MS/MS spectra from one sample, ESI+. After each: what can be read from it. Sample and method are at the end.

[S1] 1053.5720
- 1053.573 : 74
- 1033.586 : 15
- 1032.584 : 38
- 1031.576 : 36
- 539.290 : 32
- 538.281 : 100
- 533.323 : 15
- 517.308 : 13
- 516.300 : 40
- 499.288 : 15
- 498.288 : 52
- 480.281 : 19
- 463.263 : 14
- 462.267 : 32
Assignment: Ion formula C52H90N2NaO14S2+; adduct and structure open. Elutes at 4.6 min.

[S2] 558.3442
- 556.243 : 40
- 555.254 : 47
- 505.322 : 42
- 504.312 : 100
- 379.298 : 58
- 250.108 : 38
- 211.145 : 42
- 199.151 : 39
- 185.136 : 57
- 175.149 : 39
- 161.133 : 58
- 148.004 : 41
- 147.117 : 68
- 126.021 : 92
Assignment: C29H52NO7S+; most likely C29H51NO7S as [M+H]+. No structure assigned. Class: Steroids and steroid derivatives. Confidence 0.84. Elutes at 4.7 min.
Fragment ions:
- 505.322 = C29H47NO4S+•
- 504.312 = C29H46NO4S+ (3 H2O lost)
- 379.298 = C27H39O+
- 250.108 = C13H16NO4+
- 199.151 = C12H23S+
- 185.136 = C11H21S+
- 161.133 = C12H17+
- 147.117 = C11H15+
- 126.021 = C2H8NO3S+
Possible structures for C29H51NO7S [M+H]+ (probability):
- CC(CCCC(C)C1CCC2C3C(O)CC4CC(O)CC(O)C4(C)C3CCC12C)C(=O)NCCS(=O)(=O)O 0.08
- CC(CCCC(C)C1CCC2C3C(O)CC4CC(O)CCC4(C)C3CC(O)C12C)C(=O)NCCS(=O)(=O)O 0.04
- something else 0.88

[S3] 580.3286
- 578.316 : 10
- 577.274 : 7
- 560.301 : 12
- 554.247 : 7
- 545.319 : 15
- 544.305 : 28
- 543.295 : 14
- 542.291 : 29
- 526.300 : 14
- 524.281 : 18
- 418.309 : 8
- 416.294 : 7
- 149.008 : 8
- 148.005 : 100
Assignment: Ion formula probably C29H51NNaO7S+. Elutes at 4.7 min.

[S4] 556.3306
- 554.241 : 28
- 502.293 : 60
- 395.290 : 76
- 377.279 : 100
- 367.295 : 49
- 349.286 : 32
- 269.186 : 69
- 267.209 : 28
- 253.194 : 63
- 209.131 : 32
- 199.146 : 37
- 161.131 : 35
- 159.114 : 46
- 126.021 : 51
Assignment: Ion formula probably C29H50NO7S+. This scan alone may not settle the call. Elutes at 4.8 min.

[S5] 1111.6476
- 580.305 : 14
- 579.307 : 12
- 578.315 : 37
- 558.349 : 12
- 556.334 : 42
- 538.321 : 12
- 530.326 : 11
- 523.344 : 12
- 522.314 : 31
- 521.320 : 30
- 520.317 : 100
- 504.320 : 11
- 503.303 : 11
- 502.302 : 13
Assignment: Ion formula C58H99N2O14S2+; adduct and structure open. Another ion of the same compound would help confirm this. Much of the strong signal is not assigned to this ion. Elutes at 4.8 min.

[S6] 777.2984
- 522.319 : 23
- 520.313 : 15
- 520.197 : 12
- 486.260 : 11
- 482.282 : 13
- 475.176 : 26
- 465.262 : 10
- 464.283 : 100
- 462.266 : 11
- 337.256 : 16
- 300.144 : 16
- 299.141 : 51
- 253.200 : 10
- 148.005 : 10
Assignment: Ion formula probably C39H45N4O13+. This scan alone may not settle the call. Elutes at 4.9 min.

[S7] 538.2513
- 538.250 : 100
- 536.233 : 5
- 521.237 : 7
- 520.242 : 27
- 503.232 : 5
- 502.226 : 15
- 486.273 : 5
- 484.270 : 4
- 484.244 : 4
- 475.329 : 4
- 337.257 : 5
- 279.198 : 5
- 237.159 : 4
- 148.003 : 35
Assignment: Precursor loses H2O to 520.242. Candidate ion formulas, none certain: C30H34F2N3O4+, score 0.17; C27H35F3N3O5+, score 0.11. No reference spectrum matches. Elutes at 5.0 min.

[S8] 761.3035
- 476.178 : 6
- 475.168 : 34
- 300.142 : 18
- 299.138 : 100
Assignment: [M+H]+ of C39H44N4O12; a weak lead is Bilirubin glucuronide, C=CC1=C(C)C(=Cc2[nH]c(Cc3[nH]c(C=C4NC(=O)C(C)=C4C=C)c(C)c3CCC(=O)O)c(CCC(=O)OC3OC(C(=O)O)C(O)C(O)C3O)c2C)NC1=O or something close to it. Class: Tetrapyrroles and derivatives. Confidence 0.53. Elutes at 5.7 min.
Fragment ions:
- 476.178 = C20H30NO12+
- 299.138 = C17H19N2O3+
Possible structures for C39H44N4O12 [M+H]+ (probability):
- Bilirubin glucuronide, C=CC1=C(C)C(=Cc2[nH]c(Cc3[nH]c(C=C4NC(=O)C(C)=C4C=C)c(C)c3CCC(=O)O)c(CCC(=O)OC3OC(C(=O)O)C(O)C(O)C3O)c2C)NC1=O 0.23
- mono(glucosyluronic acid)bilirubin, C=CC1=C(C)C(=Cc2[nH]c(Cc3[nH]c(C=C4NC(=O)C(C)=C4C=C)c(C)c3CCC(=O)OC3OC(C(=O)O)C(O)C(O)C3O)c(CCC(=O)O)c2C)NC1=O 0.21
- C=CC1=C(C)C(=Cc2[nH]c(Cc3[nH]c(C=C4NC(=O)C(C)=C4C=C)c(C)c3CCC(=O)O)c(CCC(=O)OC3C(O)C(O)OC(C(=O)O)C3O)c2C)NC1=O 0.03
- C=CC1=C(C)C(=Cc2[nH]c(Cc3[nH]c(C=C4NC(=O)C(C)=C4C=C)c(C)c3CCC(=O)O)c(CCC(=O)OC3C(O)OC(C(=O)O)C(O)C3O)c2C)NC1=O 0.03
- something else 0.50

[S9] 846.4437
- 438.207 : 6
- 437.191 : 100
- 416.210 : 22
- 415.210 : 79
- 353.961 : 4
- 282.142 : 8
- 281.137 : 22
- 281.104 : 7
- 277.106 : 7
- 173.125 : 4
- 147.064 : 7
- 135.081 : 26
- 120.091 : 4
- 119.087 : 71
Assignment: Ion formula probably C48H64NO12+. Another ion of the same compound would help confirm this. Confidence 0.63. Elutes at 6.0 min.
Fragment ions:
- 438.207 = C29H28NO3+
- 437.191 = C33H25O+
- 416.210 = C16H34NO11+
- 415.210 = C24H31O6+
- 281.137 = C15H21O5+
- 277.106 = C15H17O5+
- 147.064 = C6H11O4+
- 135.081 = C9H11O+

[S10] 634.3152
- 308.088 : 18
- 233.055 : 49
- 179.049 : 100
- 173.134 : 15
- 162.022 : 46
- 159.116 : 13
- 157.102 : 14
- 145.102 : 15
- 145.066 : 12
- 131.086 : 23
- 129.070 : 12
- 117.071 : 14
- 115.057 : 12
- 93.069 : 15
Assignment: Ion formula probably C32H48N3O8S+. Class: Carboxylic acids and derivatives. Confidence 0.69. Elutes at 6.1 min.
Fragment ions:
- 308.088 = C13H14N3O6+
- 233.055 = C11H9N2O4+
- 179.049 = C13H7O+
- 162.022 = C5H8NO3S+
- 159.116 = C12H15+
- 131.086 = C10H11+
- 129.070 = C10H9+
- 115.057 = C6H11S+
- 93.069 = C7H9+

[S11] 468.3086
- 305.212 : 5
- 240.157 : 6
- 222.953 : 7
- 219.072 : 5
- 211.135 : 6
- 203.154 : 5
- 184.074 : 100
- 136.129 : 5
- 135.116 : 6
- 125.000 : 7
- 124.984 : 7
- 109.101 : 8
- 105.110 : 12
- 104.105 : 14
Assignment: Ion formula probably C22H47NO7P+. This scan alone may not settle the call. Confidence 0.90. Elutes at 6.1 min.
Fragment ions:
- 305.212 = C19H29O3+
- 184.074 = C5H15NO4P+
- 135.116 = C10H15+
- 125.000 = C2H6O4P+
- 109.101 = C8H13+

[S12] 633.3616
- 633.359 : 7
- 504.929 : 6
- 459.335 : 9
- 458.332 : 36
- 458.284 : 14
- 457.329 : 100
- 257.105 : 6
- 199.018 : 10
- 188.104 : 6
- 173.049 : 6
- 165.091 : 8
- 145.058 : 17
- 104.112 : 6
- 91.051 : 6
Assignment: C33H54NaO10+; most likely C33H54O10 as [M+Na]+. No structure assigned. This scan alone may not settle the call. Confidence 0.71. Elutes at 6.2 min.
Fragment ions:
- 633.359 = C33H54NaO10+ (precursor)
- 457.329 = C27H46NaO4+
- 165.091 = C10H13O2+

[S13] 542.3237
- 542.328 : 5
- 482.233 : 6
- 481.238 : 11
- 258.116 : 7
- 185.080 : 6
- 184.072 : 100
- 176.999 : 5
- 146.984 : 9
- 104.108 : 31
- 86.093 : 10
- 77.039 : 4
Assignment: Probably LPC 20:5, C28H48NO7P, as [M+H]+. Confidence 0.79. Elutes at 6.2 min.
Fragment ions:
- 542.328 = C28H49NO7P+ (precursor)
- 185.080 = C9H13O4+
- 184.072 = C5H15NO4P+
- 146.984 = C4H4O4P+
- 77.039 = C6H5+

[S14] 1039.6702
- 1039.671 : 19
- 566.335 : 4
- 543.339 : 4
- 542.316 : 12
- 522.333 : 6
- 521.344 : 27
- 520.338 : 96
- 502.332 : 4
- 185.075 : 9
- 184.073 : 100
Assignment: Ion formula probably C52H101N2O14P2+. Much of the strong signal is not assigned to this ion. Elutes at 6.4 min.

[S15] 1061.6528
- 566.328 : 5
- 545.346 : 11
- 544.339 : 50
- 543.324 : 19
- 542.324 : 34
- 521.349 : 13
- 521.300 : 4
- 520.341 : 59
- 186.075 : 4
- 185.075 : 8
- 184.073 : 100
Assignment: Ion formula probably C52H100N2NaO14P2+. Much of the strong signal is not assigned to this ion. Elutes at 6.4 min.

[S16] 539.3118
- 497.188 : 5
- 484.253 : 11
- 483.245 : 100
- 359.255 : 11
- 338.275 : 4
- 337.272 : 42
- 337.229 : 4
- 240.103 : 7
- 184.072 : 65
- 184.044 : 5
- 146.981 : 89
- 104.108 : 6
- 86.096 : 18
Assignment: Small ions: 104.108 C5H14NO+, 86.096 C5H12N+. No confident formula. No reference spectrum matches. Elutes at 6.4 min.

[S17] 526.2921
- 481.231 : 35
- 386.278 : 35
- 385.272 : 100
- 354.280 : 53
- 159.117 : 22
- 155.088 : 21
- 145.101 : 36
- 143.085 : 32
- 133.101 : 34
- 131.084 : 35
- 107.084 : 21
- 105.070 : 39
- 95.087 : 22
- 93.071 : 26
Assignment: Ion formula C27H45NO7P+; adduct and structure open. Elutes at 6.4 min.

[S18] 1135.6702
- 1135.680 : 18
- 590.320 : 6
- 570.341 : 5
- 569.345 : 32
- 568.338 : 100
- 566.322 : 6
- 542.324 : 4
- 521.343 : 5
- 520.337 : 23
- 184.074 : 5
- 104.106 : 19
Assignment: Ion formula C60H101N2O14P2+; adduct and structure open. Much of the strong signal is not assigned to this ion. Elutes at 6.4 min.

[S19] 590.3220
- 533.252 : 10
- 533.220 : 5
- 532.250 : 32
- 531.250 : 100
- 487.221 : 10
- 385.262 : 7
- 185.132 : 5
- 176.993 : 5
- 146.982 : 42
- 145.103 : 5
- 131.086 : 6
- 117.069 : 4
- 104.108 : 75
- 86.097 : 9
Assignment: Tentatively the lipid LPC 22:6 (C30H50NO7P, [M+Na]+). Confidence 0.61. Elutes at 6.5 min.
Fragment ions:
- 531.250 = C27H41NaO7P+ (C3H9N lost)
- 487.221 = C25H37NaO6P+
- 185.132 = C14H17+
- 176.993 = C3H7NaO5P+
- 146.982 = C2H5NaO4P+
- 131.086 = C10H11+
- 117.069 = C9H9+
- 86.097 = C5H12N+

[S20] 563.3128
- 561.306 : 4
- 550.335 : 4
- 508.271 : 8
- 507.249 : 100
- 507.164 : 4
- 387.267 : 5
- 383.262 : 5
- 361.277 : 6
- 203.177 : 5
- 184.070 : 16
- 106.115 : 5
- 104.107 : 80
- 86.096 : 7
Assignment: Precursor loses C4H8 to 507.249. Small ions: 104.107 C5H14NO+, 86.096 C5H12N+. No confident formula. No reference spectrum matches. Elutes at 6.5 min.

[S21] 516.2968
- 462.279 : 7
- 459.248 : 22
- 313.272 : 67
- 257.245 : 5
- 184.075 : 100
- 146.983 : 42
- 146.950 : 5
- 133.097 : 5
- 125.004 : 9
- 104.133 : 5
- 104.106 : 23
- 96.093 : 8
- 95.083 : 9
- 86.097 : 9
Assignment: Small ions: 133.097 C5H13N2O2+, 104.106 C5H14NO+, 86.097 C5H12N+. No confident formula. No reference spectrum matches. Elutes at 6.6 min.

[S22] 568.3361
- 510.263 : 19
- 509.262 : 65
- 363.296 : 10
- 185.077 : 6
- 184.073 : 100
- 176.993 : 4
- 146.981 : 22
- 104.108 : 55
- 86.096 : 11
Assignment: Ion formula probably C28H52NNaO7P+. Confidence 0.74. Elutes at 6.7 min.
Fragment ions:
- 509.262 = C25H43NaO7P+ (C3H9N lost)
- 146.981 = C2H5NaO4P+
- 86.096 = C5H12N+

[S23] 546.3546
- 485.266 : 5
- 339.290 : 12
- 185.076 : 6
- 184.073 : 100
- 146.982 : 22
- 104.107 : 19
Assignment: Tentatively the lipid LPC 20:3 (C28H52NO7P, [M+H]+). Confidence 0.64. Elutes at 6.7 min.
Fragment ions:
- 339.290 = C21H39O3+
- 184.073 = C5H15NO4P+
- 104.107 = C5H14NO+

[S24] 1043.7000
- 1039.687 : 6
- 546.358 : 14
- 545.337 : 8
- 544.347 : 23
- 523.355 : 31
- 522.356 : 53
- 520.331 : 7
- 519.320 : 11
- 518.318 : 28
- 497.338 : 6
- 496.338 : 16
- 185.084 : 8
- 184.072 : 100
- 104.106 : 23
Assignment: Ion formula C52H105N2O14P2+; adduct and structure open. This scan alone may not settle the call. Confidence 0.97. Elutes at 6.7 min.
Fragment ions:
- 184.072 = C9H12O4+•

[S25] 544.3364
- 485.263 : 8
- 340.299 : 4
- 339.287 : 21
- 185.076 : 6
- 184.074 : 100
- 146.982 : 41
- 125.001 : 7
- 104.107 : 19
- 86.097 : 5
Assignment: Ion formula C26H52NNaO7P+; adduct and structure open. Elutes at 6.8 min.

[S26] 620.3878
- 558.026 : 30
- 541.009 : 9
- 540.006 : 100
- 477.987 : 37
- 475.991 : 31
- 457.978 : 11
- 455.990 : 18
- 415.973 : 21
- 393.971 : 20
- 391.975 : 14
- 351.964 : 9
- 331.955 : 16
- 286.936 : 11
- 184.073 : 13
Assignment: Ion formula probably C31H59NO9P+. This scan alone may not settle the call. Much of the strong signal is not assigned to this ion. Elutes at 7.3 min.

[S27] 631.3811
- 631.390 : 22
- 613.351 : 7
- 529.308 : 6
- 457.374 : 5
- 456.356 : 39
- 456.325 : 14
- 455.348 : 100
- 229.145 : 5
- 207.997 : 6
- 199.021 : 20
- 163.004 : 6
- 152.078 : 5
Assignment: C34H56NaO9+; most likely C34H56O9 as [M+Na]+. No structure assigned. Confidence 0.82. Elutes at 7.3 min.
Fragment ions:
- 456.356 = C28H49NaO3+•
- 456.325 = C29H44O4+•
- 455.348 = C28H48NaO3+
- 199.021 = C6H8NaO6+

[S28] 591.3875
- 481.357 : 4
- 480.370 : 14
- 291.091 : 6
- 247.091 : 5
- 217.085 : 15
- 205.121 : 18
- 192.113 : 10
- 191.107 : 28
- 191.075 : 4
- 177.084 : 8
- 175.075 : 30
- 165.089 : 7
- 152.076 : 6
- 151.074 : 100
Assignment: Ion formula probably C34H55O8+. This scan alone may not settle the call. Confidence 0.69. Elutes at 7.3 min.
Fragment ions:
- 205.121 = C13H17O2+
- 192.113 = C12H16O2+•
- 191.107 = C12H15O2+
- 175.075 = C11H11O2+
- 151.074 = C9H11O2+

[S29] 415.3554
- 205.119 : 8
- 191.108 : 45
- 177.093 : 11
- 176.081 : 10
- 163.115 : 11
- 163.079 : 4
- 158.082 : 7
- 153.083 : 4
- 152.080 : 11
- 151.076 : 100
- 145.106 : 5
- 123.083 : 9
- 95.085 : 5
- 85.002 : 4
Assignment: Ion formula probably C28H47O2+. This scan alone may not settle the call. Confidence 0.73. Elutes at 7.3 min.
Fragment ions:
- 151.076 = C9H11O2+
- 95.085 = C7H11+
Possible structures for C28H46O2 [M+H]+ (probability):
- CC(C)=CCCC(C)CCCC(C)CCCC1(C)CCc2c(C)c(O)cc(C)c2O1 0.13
- CC(=CCCC1(C)CCc2cc(O)c(C)c(C)c2O1)CCCC(C)CCCC(C)C 0.12
- something else 0.75

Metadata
Organism: Mus musculus
MS platform: maXis
Extract: methanol-water (7:3)
Background: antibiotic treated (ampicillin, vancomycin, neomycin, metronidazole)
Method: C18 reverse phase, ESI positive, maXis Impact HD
Treatment: gavage of Taurocholic acid
Material: gall bladder
Health: healthy
Study: Antibiotic Mice All Tissue
